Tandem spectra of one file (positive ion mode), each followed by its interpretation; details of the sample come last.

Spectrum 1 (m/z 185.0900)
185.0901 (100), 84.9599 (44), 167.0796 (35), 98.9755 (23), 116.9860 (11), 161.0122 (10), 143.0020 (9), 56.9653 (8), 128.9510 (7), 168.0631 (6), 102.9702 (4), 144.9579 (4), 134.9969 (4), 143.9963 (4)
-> Ion formula C6H14N2NaO3+; adduct and structure open. This ion alone may not settle the call. Retention 0.3 min.

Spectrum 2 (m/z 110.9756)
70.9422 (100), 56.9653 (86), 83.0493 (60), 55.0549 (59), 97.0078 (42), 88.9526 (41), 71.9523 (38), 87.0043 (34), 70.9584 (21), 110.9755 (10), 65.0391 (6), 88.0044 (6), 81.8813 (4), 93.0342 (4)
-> Likely inorganic or metal-containing ion. Confidence 0.80. Retention 0.3 min.

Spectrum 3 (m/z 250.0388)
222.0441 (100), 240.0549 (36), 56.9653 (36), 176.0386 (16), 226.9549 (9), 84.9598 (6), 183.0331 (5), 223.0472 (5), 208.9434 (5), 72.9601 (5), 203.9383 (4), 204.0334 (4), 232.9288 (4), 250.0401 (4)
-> Probably not a sample metabolite as such: calcium adduct ion, CaC10H12NO4+. Confidence 0.94. Retention 0.5 min.

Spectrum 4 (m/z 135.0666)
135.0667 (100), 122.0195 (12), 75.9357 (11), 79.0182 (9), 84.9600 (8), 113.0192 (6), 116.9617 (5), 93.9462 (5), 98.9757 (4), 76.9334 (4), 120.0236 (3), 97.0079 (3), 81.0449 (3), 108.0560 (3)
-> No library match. No formula scored well. Mass differences fit HCN to 108.0560. Retention 0.3 min.

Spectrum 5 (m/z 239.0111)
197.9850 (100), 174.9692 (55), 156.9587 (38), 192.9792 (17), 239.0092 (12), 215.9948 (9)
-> Likely inorganic or metal-containing ion. Confidence 0.80. Retention 0.4 min.

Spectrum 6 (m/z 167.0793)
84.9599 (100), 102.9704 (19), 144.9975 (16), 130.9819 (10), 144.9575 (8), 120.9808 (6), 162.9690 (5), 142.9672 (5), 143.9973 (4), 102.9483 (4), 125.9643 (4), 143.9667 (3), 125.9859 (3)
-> Ion formula C6H12N2NaO2+; adduct and structure open. This ion alone may not settle the call. Much of the strong signal is not assigned to this ion. Retention 0.3 min.

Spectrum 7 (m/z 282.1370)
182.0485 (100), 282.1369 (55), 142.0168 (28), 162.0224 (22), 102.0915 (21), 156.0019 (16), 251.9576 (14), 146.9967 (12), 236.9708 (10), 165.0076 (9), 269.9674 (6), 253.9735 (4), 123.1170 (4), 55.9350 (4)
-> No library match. Formula candidates: C11H24NO5S+ (44% of fragment height). Retention 0.4 min.

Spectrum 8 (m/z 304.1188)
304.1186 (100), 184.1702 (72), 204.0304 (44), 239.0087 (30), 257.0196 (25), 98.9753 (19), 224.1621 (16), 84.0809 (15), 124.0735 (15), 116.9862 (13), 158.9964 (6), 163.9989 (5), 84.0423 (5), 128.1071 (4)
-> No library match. No formula scored well. Mass differences fit SO3 to 224.1621. Retention 0.4 min.

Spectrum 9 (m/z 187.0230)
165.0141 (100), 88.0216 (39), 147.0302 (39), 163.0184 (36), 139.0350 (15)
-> Ion formula C6H4N4NaO2+; adduct and structure open. This ion alone may not settle the call. Retention 0.4 min.

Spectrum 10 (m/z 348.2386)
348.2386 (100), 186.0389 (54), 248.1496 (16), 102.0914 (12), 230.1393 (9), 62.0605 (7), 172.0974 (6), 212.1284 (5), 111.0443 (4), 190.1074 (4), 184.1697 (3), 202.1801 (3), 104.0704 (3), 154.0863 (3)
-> Ion formula probably C17H34NO6+. Retention 0.4 min.

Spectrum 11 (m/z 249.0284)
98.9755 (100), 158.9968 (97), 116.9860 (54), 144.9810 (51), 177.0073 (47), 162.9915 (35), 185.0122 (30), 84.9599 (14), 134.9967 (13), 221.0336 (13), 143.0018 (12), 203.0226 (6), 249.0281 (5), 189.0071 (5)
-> Probably not a sample metabolite as such: calcium adduct ion, CaC7H13O7+. Confidence 0.92. Retention 0.3 min.

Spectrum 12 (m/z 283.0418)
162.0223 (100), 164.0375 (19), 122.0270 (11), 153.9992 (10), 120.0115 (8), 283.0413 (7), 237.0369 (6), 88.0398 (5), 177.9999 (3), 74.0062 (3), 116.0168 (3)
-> Likely n-monoacetylcystine, CC(=O)NC(CSSCC(N)C(=O)O)C(=O)O (C8H14N2O5S2, [M+H]+). Confidence 0.74. Retention 0.3 min.
Possible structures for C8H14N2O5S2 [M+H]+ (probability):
74% n-monoacetylcystine, CC(=O)NC(CSSCC(N)C(=O)O)C(=O)O
26% other

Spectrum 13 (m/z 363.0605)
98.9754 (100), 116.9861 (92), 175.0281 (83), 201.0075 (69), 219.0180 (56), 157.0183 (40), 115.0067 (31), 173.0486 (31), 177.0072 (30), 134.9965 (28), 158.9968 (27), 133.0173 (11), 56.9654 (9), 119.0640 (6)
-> Probably not a sample metabolite as such: calcium adduct ion, CaC12H19O10+. Confidence 0.77. Retention 0.4 min.

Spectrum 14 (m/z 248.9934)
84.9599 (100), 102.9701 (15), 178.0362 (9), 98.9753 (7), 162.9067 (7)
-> Likely inorganic or metal-containing ion. Confidence 0.65. Retention 0.4 min.

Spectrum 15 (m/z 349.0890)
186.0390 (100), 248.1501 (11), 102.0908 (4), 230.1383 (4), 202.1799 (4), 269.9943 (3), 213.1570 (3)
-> Likely Pterin, Nc1nc(O)c2nccnc2n1 (C6H5N5O, [2M+Na]+). Class: Pteridines and derivatives. This ion alone may not settle the call. Confidence 0.73. Retention 0.4 min.

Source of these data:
MS platform: Q Exactive
Sample metadata: material: Sigma chemical standard mixture; method: C18 reversed-phase UHPLC, Q Exactive, LC-MS/MS; run type: standard
Dataset: ONR - Primary - Standards
